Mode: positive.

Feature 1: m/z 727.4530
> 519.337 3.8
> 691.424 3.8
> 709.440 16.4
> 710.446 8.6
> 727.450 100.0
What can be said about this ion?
Ion C41H63N2O9+, likely [M+H]+ of C41H62N2O9; structure open. This scan alone may not settle the call. Elutes at 7.3 min.
Peak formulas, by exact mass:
  727.450 precursor
  710.446 C41H62N2O8+•
  709.440 C41H61N2O8+ (H2O lost)

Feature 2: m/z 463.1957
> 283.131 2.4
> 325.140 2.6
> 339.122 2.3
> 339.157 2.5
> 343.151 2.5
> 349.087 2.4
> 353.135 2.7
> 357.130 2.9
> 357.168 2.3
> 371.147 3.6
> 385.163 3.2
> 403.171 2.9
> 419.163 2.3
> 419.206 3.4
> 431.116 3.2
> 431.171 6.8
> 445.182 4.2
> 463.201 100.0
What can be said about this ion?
Precursor loses C6H12O6 to 283.131. No formula scored well. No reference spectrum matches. Elutes at 6.8 min.

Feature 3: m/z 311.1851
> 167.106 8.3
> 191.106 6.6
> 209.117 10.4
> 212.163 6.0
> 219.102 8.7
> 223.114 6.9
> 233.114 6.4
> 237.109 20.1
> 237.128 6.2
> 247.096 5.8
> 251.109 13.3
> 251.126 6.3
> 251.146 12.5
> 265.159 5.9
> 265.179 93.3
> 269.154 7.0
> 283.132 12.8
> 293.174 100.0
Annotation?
Tentative composition C17H27O5+. Elutes at 7.4 min.
Peak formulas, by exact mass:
  293.174 C17H25O4+ (H2O lost)
  265.179 C16H25O3+ (CH2O2 lost)
  251.126 C14H19O4+ (C3H8O lost)
  209.117 C12H17O3+
  191.106 C12H15O2+
  167.106 C10H15O2+

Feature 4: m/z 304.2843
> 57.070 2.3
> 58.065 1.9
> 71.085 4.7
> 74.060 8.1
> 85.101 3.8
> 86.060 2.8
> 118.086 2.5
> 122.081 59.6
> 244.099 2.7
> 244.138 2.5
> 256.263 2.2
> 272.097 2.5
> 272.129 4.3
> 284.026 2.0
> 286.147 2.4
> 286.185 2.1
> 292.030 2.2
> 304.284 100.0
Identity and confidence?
Ion C17H38NO3+, likely [M+H]+ of C17H37NO3; structure open. Elutes at 7.7 min.
Peak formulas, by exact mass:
  304.284 precursor
  122.081 C4H12NO3+
  118.086 C5H12NO2+
  86.060 C4H8NO+
  85.101 C6H13+
  74.060 C3H8NO+
  71.085 C5H11+
Ranked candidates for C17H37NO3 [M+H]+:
  51% N,N-bis(2-hydroxyethyl)tridecan-1-amine oxide, CCCCCCCCCCCCC[N+]([O-])(CCO)CCO
  3% CCCCCCCCCCCC(C)[N+]([O-])(CCO)CCO (in silico)
  46% not listed

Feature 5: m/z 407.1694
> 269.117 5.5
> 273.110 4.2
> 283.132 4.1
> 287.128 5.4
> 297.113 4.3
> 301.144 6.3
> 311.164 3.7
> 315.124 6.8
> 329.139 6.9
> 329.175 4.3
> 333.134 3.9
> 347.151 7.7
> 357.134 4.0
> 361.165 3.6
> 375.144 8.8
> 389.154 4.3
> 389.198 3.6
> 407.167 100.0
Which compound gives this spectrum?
Ion formula C21H27O8+; adduct and structure open. This scan alone may not settle the call. Elutes at 6.6 min.

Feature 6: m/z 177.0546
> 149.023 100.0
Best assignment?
[M+H-H2O]+ of C10H10O4; best candidate, uncertain: Monoethyl phthalate, CCOC(=O)c1ccccc1C(=O)O. Elutes at 8.0 min.
Peak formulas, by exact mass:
  149.023 C8H5O3+ (C2H4 lost)
Ranked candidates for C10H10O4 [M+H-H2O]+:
  63% Monoethyl phthalate, CCOC(=O)c1ccccc1C(=O)O
  37% not listed

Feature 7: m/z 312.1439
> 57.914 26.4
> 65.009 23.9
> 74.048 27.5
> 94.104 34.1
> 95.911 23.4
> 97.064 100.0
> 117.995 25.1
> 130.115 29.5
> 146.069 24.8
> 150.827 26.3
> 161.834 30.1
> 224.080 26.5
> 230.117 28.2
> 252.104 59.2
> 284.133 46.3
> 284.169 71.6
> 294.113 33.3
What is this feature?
Ion formula C15H22NO6+; adduct and structure open. This scan alone may not settle the call. Elutes at 7.0 min.

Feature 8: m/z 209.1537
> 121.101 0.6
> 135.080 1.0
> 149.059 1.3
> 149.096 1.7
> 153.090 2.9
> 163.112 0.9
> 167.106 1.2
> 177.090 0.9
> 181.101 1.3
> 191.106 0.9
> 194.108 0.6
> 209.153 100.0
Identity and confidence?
Ion C13H21O2+, likely [M+H]+ of C13H20O2; structure open. Elutes at 7.6 min.
Peak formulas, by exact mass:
  209.153 precursor
  167.106 C10H15O2+ (C3H6 lost)
  163.112 C11H15O+ (C2H6O lost)
  153.090 C9H13O2+ (C4H8 lost)
  149.096 C10H13O+ (C3H8O lost)
  135.080 C9H11O+ (C4H10O lost)
  121.101 C9H13+ (C4H8O2 lost)

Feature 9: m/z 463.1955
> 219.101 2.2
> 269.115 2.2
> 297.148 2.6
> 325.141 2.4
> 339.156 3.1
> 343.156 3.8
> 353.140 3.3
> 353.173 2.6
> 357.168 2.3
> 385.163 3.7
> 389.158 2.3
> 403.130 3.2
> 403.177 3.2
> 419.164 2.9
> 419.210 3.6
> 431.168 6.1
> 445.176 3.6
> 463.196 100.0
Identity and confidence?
Tentative composition C24H31O9+. Elutes at 7.1 min.
Peak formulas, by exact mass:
  463.196 precursor
  431.168 C23H27O8+ (CH4O lost)
  389.158 C21H25O7+ (C3H6O2 lost)
  385.163 C22H25O6+ (C2H6O3 lost)
  357.168 C21H25O5+
  353.173 C22H25O4+
  297.148 C19H21O3+
  269.115 C17H17O3+
  219.101 C13H15O3+
Ranked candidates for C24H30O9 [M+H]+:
  20% COC(=O)C1CC(OC(C)=O)C(=O)C2C1(C)CCC1C(=O)OC(C(O)c3ccco3)CC12C
  9% COC(=O)C1CC(OC(C)=O)C(=O)C2C1(C)CCC1C(=O)OC(c3ccoc3CO)CC12C
  71% not listed

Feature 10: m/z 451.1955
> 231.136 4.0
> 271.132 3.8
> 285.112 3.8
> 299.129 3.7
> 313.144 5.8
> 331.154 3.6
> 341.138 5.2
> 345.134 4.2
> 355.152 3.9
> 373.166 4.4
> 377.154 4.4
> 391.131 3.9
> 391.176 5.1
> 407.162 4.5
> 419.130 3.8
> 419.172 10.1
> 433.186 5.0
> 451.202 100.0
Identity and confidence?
Precursor loses C6H12O6 to 271.132. No formula scored well. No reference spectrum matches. Elutes at 6.9 min.

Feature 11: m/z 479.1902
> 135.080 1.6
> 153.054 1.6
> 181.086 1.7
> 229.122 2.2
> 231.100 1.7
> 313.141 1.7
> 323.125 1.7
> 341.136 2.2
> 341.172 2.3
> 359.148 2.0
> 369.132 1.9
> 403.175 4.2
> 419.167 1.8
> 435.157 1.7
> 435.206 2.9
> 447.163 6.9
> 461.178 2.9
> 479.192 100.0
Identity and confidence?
Tentative composition C24H31O10+. This spectrum alone may not be enough to confirm it. Elutes at 6.6 min.
Peak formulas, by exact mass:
  479.192 precursor
  461.178 C24H29O9+ (H2O lost)
  447.163 C23H27O9+ (CH4O lost)
  369.132 C21H21O6+
  359.148 C20H23O6+
  313.141 C19H21O4+
  231.100 C14H15O3+
  229.122 C15H17O2+
  181.086 C10H13O3+
  153.054 C8H9O3+
  135.080 C9H11O+

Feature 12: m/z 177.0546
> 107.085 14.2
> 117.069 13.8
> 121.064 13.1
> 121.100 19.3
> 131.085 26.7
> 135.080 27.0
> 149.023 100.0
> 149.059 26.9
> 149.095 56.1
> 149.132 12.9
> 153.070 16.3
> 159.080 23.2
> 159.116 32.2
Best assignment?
[M+H-H2O]+ of C10H10O4; best candidate, uncertain: Monoethyl phthalate, CCOC(=O)c1ccccc1C(=O)O. Elutes at 8.2 min.

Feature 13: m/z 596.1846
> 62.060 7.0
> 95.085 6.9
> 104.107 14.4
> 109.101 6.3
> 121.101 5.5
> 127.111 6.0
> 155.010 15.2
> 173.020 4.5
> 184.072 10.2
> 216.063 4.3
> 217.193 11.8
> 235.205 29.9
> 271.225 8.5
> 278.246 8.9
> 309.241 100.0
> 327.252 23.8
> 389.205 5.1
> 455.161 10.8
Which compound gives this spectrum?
Low-mass fragments fit 127.111 C8H15O+, 121.101 C9H13+, 109.101 C8H13+, 104.107 C5H14NO+, 95.085 C7H11+, 62.060 C2H8NO+. Ranked ion formulas (unconfirmed): C22H35N3O14P+, score 0.10. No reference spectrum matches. Elutes at 8.1 min.

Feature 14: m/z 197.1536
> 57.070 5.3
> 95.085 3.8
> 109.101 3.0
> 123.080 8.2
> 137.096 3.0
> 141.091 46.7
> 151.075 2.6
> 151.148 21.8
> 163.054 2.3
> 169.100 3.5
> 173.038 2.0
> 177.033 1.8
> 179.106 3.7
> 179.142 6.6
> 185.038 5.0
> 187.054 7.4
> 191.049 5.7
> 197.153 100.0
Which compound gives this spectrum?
Ion C12H21O2+, likely [M+H]+ of C12H20O2; structure open. Elutes at 8.3 min.
Peak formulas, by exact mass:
  197.153 precursor
  179.142 C12H19O+ (H2O lost)
  151.148 C11H19+ (CH2O2 lost)
  141.091 C8H13O2+ (C4H8 lost)
  137.096 C9H13O+ (C3H8O lost)
  123.080 C8H11O+ (C4H10O lost)
  109.101 C8H13+ (C4H8O2 lost)
  95.085 C7H11+
  57.070 C4H9+

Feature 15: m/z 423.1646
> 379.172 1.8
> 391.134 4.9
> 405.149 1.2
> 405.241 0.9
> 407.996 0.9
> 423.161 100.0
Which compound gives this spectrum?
Tentative composition C21H27O9+. This scan alone may not settle the call. Elutes at 6.2 min.

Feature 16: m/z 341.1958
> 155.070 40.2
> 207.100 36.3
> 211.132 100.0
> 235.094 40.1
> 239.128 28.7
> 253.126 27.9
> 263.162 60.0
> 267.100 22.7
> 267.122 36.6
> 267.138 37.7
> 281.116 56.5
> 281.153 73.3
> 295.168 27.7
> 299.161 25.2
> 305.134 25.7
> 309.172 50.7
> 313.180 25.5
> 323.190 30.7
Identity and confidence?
Ion formula C18H29O6+; adduct and structure open. This scan alone may not settle the call. Elutes at 8.2 min.

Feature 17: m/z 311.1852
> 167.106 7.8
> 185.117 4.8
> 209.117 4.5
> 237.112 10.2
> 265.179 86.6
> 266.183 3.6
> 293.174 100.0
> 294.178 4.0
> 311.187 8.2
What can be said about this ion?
Ion C17H27O5+, likely [M+H]+ of C17H26O5; structure open. This scan alone may not settle the call. Elutes at 7.3 min.
Peak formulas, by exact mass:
  311.187 precursor
  293.174 C17H25O4+ (H2O lost)
  265.179 C16H25O3+ (CH2O2 lost)
  237.112 C13H17O4+ (C4H10O lost)
  209.117 C12H17O3+
  185.117 C10H17O3+
  167.106 C10H15O2+

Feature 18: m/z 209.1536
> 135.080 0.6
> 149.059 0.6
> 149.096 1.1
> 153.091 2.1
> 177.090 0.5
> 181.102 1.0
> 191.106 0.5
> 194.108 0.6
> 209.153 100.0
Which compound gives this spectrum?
Tentative composition C13H21O2+. Elutes at 7.5 min.
Peak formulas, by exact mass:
  209.153 precursor
  153.091 C9H13O2+ (C4H8 lost)
  149.096 C10H13O+ (C3H8O lost)
  135.080 C9H11O+ (C4H10O lost)

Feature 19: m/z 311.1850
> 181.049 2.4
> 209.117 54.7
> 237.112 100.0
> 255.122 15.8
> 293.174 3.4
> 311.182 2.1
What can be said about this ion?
Ion C17H27O5+, likely [M+H]+ of C17H26O5; structure open. Elutes at 8.1 min.
Peak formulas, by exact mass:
  311.182 precursor
  255.122 C13H19O5+ (C4H8 lost)
  237.112 C13H17O4+ (C4H10O lost)
  209.117 C12H17O3+

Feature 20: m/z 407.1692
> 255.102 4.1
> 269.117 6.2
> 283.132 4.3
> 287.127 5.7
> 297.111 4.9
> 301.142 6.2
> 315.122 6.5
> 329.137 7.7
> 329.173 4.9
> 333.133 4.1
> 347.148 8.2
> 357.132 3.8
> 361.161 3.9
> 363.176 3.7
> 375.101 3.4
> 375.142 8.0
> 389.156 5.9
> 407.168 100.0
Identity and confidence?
Ion C21H27O8+, likely [M+H]+ of C21H26O8; structure open. Elutes at 6.3 min.
Peak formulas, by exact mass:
  407.168 precursor
  375.142 C20H23O7+ (CH4O lost)
  357.132 C20H21O6+ (CH6O2 lost)
  347.148 C19H23O6+ (C2H4O2 lost)
  333.133 C18H21O6+ (C3H6O2 lost)
  329.173 C20H25O4+ (CH2O4 lost)
  329.137 C19H21O5+ (C2H6O3 lost)
  315.122 C18H19O5+ (C3H8O3 lost)
  301.142 C18H21O4+
  297.111 C18H17O4+
  287.127 C17H19O4+
  283.132 C18H19O3+
  269.117 C17H17O3+

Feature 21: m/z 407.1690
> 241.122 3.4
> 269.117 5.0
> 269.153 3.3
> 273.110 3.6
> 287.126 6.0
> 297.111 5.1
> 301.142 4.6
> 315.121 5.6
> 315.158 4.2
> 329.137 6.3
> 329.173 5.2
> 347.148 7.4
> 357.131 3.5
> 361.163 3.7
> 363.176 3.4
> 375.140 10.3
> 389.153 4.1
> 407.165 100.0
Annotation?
Precursor loses CH2O2 to 361.163, C2H4O2 to 347.148. No formula scored well. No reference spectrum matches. Elutes at 6.8 min.

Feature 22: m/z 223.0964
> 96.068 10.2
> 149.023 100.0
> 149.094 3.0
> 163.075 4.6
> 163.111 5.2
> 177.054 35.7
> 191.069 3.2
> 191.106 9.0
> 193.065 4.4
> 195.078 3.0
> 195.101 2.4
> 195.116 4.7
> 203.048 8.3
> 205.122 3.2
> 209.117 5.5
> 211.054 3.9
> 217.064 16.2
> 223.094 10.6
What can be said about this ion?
[M+H]+ of C12H14O4; best candidate, uncertain: Diethyl phthalate, CCOC(=O)c1ccccc1C(=O)OCC. Elutes at 7.7 min.
Peak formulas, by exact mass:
  223.094 precursor
  177.054 C10H9O3+ (C2H6O lost)
  163.075 C10H11O2+ (C2H4O2 lost)
  149.023 C8H5O3+ (C4H10O lost)
Ranked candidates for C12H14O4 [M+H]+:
  63% Diethyl phthalate, CCOC(=O)c1ccccc1C(=O)OCC
  37% not listed

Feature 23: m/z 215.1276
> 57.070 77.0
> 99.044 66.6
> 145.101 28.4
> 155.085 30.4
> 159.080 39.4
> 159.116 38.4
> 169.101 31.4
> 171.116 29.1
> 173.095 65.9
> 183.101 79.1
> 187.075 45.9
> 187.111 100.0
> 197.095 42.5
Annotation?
Tentative composition C11H19O4+. Elutes at 8.4 min.

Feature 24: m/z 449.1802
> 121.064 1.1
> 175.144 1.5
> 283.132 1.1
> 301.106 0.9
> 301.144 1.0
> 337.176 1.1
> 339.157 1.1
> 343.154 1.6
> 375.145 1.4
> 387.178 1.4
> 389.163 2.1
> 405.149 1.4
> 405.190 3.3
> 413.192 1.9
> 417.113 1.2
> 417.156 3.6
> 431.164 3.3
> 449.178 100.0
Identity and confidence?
Tentative composition C23H29O9+. Elutes at 6.2 min.

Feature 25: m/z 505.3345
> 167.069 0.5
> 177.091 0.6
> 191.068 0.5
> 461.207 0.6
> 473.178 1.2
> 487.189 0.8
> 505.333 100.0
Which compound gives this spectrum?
Ion formula C24H50NaO9+; adduct and structure open. Another ion of the same compound would help confirm this. Elutes at 7.2 min.

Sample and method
Source given for the study: environmental samples
Mass spectrometer: LTQ Orbitrap Elite
Material: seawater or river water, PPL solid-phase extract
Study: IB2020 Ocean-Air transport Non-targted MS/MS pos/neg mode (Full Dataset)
